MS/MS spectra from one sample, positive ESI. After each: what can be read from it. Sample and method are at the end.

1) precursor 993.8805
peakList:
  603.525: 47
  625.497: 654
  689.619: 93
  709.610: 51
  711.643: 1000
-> Ion formula C63H118NaO6+; adduct and structure open. This scan alone may not settle the call. It comes off at 1849 s.

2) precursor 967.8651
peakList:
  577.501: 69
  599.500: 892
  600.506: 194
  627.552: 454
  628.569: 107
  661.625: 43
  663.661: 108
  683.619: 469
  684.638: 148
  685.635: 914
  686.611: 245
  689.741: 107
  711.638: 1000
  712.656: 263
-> Ion formula probably C63H115O6+. This scan alone may not settle the call. It comes off at 1852 s.

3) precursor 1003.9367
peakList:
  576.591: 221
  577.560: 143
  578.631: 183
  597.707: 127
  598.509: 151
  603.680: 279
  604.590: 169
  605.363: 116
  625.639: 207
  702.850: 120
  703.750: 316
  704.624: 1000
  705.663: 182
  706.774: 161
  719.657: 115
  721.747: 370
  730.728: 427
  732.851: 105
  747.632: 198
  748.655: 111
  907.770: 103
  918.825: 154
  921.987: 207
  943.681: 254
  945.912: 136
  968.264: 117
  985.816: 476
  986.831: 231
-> Ion formula probably C63H123N2O6+. Another ion of the same compound would help confirm this. It comes off at 1853 s.

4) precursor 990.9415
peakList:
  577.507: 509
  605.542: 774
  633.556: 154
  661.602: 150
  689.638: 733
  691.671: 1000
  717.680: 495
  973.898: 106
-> Ion formula C63H124NO6+; adduct and structure open. It comes off at 1906 s.

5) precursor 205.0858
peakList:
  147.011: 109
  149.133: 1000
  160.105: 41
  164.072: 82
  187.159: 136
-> Ion formula probably C12H13O3+. This scan alone may not settle the call. Some main peaks are unassigned, so the spectrum may be mixed. It comes off at 1929 s.

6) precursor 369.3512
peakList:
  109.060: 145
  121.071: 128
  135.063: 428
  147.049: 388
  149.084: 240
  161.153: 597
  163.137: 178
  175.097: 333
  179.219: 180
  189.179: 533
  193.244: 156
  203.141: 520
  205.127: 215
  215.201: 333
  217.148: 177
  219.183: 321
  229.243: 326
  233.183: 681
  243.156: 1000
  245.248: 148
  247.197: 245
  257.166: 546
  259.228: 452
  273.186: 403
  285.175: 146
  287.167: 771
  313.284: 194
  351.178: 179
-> Ion formula C27H45+; adduct and structure open. This scan alone may not settle the call. Some main peaks are unassigned, so the spectrum may be mixed. It comes off at 1964 s.

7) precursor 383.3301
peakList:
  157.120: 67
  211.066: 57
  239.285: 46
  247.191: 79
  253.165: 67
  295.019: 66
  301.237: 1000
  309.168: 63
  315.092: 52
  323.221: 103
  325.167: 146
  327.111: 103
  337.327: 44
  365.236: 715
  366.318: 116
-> Ion formula probably C27H43O+. This scan alone may not settle the call. Some main peaks are unassigned, so the spectrum may be mixed. It comes off at 1967 s.

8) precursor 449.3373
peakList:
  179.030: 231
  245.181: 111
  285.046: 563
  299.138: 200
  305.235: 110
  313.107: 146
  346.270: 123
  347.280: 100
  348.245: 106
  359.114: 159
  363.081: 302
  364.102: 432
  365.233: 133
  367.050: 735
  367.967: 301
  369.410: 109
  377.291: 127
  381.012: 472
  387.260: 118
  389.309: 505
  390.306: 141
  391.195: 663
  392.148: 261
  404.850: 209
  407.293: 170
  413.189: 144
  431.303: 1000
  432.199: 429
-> Ion formula probably C26H45N2O4+. This scan alone may not settle the call. Some main peaks are unassigned, so the spectrum may be mixed. It comes off at 1970 s.

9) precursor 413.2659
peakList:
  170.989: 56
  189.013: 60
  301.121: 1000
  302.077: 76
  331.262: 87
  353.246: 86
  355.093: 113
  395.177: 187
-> Ion formula C24H38NaO4+; adduct and structure open. Another ion of the same compound would help confirm this. It comes off at 1992 s.

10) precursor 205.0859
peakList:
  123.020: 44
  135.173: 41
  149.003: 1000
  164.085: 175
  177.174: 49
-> Ion formula probably C12H13O3+. This scan alone may not settle the call. Some main peaks are unassigned, so the spectrum may be mixed. It comes off at 1999 s.

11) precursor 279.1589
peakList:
  128.953: 41
  149.023: 1000  # C8H5O3+
  262.181: 40
-> C16H23O4+; most likely C16H22O4 as [M+H]+. No structure assigned. Class: Benzene and substituted derivatives. It comes off at 2012 s.
Candidates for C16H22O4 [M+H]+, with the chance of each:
- Dibutyl phthalate, CCCCOC(=O)c1ccccc1C(=O)OCCCC, p=30%
- Diisobutyl phthalate, CC(C)COC(=O)c1ccccc1C(=O)OCC(C)C, p=11%
- MEHP, CCCCC(CC)COC(=O)c1ccccc1C(=O)O, p=7%
- Octyl hydrogen phthalate, CCCCCCCCOC(=O)c1ccccc1C(=O)O, p=5%
- other, p=47%

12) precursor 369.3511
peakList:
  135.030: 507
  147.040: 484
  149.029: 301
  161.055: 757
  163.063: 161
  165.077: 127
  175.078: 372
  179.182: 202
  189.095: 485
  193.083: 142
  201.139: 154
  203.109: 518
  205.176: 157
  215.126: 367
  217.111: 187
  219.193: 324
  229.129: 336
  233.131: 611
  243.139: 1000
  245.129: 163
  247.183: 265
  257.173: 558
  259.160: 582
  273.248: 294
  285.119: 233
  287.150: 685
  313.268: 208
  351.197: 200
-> Ion formula C27H45+; adduct and structure open. This scan alone may not settle the call. Some main peaks are unassigned, so the spectrum may be mixed. It comes off at 2016 s.

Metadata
MS platform: LTQ Velos ETD
Run type: pooled QC
Method: LC-MS/MS lipidomics positive mode
Dataset: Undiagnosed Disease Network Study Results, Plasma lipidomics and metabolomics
